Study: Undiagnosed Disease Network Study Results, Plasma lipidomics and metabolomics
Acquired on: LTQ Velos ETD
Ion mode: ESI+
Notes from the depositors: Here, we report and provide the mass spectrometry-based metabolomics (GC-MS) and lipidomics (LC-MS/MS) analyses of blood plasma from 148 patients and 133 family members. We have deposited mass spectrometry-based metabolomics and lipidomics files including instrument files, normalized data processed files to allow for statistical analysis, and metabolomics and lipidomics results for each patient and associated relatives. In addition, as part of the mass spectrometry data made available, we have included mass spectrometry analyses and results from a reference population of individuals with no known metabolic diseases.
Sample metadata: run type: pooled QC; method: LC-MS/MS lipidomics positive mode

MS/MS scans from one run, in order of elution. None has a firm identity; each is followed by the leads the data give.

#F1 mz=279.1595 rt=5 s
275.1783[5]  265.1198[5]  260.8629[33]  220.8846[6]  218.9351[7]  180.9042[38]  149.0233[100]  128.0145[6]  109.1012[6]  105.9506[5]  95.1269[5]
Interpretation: Likely formula C16H22O4 ([M+H]+, ion C16H23O4+).
Annotated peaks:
- 149.0233: C8H5O3+
- 109.1012: C8H13+
Possible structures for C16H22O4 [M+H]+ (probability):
- Dibutyl phthalate, CCCCOC(=O)c1ccccc1C(=O)OCCCC: 0.30
- MEHP, CCCCC(CC)COC(=O)c1ccccc1C(=O)O: 0.11
- Diisobutyl phthalate, CC(C)COC(=O)c1ccccc1C(=O)OCC(C)C: 0.10
- Octyl hydrogen phthalate, CCCCCCCCOC(=O)c1ccccc1C(=O)O: 0.06
- other: 0.43

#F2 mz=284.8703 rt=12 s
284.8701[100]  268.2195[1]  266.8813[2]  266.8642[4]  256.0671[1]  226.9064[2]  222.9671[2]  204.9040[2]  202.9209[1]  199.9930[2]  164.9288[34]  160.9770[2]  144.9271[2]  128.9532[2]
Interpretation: Likely inorganic or metal-containing ion.

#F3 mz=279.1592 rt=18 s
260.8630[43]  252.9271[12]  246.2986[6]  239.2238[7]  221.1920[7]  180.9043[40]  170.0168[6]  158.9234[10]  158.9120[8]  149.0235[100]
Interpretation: Likely formula C16H22O4 ([M+H]+, ion C16H23O4+). Likely class: Benzene and substituted derivatives. This scan alone may not settle the call.
Annotated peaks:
- 149.0235: C8H5O3+
Possible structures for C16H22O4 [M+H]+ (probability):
- Dibutyl phthalate, CCCCOC(=O)c1ccccc1C(=O)OCCCC: 0.29
- Diisobutyl phthalate, CC(C)COC(=O)c1ccccc1C(=O)OCC(C)C: 0.09
- MEHP, CCCCC(CC)COC(=O)c1ccccc1C(=O)O: 0.06
- Octyl hydrogen phthalate, CCCCCCCCOC(=O)c1ccccc1C(=O)O: 0.04
- other: 0.52

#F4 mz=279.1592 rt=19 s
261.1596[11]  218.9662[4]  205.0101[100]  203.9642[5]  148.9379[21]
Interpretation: Best ion formula, uncertain: C16H23O4+. This scan alone may not settle the call. Some main peaks are unassigned, so the spectrum may be mixed.

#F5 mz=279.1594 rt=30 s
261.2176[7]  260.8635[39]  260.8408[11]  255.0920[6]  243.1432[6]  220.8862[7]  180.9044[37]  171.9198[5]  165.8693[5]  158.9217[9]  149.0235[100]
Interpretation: Best ion formula, uncertain: C16H23O4+. This scan alone may not settle the call.
Annotated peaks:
- 149.0235: C8H5O3+

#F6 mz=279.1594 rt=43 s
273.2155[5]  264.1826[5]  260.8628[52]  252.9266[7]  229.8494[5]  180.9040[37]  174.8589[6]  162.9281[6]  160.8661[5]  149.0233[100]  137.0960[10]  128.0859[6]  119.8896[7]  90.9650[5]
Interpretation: Likely formula C16H22O4 ([M+H]+, ion C16H23O4+). This scan alone may not settle the call.
Annotated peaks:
- 149.0233: C8H5O3+
- 137.0960: C9H13O+
Possible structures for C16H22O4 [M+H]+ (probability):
- Dibutyl phthalate, CCCCOC(=O)c1ccccc1C(=O)OCCCC: 0.29
- Diisobutyl phthalate, CC(C)COC(=O)c1ccccc1C(=O)OCC(C)C: 0.09
- MEHP, CCCCC(CC)COC(=O)c1ccccc1C(=O)O: 0.06
- Octyl hydrogen phthalate, CCCCCCCCOC(=O)c1ccccc1C(=O)O: 0.04
- other: 0.52

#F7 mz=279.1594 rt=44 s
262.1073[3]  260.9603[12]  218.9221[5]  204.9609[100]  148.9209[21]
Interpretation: Best ion formula, uncertain: C16H23O4+. This scan alone may not settle the call. Some main peaks are unassigned, so the spectrum may be mixed.

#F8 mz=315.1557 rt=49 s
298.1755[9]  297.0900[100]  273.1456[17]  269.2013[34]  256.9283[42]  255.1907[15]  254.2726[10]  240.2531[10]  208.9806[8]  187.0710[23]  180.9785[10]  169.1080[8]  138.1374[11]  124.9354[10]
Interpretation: Mass differences fit C2H2O to 273.1456. Fragments with one fitting formula: 169.1080 C7H13N4O+.

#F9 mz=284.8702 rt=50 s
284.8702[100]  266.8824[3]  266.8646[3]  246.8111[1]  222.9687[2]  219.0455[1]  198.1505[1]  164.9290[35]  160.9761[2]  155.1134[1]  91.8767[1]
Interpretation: Likely inorganic or metal-containing ion.

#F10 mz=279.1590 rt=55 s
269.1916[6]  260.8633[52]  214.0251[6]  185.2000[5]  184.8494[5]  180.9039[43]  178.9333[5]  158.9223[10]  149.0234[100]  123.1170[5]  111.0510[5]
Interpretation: Likely formula C16H22O4 ([M+H]+, ion C16H23O4+). Likely class: Benzene and substituted derivatives. This scan alone may not settle the call.
Annotated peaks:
- 149.0234: C8H5O3+
- 123.1170: C9H15+
Possible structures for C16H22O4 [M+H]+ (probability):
- Dibutyl phthalate, CCCCOC(=O)c1ccccc1C(=O)OCCCC: 0.30
- Diisobutyl phthalate, CC(C)COC(=O)c1ccccc1C(=O)OCC(C)C: 0.10
- MEHP, CCCCC(CC)COC(=O)c1ccccc1C(=O)O: 0.07
- Octyl hydrogen phthalate, CCCCCCCCOC(=O)c1ccccc1C(=O)O: 0.05
- other: 0.48

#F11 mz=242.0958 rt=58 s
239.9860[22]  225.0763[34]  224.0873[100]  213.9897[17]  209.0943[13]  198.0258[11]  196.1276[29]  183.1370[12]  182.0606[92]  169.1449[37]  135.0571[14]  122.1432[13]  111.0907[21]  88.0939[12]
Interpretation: No annotation.

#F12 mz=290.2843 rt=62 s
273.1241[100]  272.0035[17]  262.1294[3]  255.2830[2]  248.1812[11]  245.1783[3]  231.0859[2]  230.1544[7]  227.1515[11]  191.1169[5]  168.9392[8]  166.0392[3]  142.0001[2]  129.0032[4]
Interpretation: Composition C20H36N+; not identified further. This scan alone may not settle the call. Some main peaks are unassigned, so the spectrum may be mixed.

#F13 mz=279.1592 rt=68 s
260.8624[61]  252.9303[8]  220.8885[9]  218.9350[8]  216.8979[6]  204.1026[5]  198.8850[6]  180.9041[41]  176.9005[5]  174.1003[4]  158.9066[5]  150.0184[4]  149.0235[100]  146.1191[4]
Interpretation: Composition C16H23O4+; not identified further. This scan alone may not settle the call.

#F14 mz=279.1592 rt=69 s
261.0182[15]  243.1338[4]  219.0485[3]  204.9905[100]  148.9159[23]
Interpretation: Composition C16H23O4+; not identified further. This scan alone may not settle the call. Some main peaks are unassigned, so the spectrum may be mixed.

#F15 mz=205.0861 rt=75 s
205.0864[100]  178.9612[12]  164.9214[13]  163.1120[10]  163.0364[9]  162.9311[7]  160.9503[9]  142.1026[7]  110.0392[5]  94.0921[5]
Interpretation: Best ion formula, uncertain: C12H13O3+. This scan alone may not settle the call.
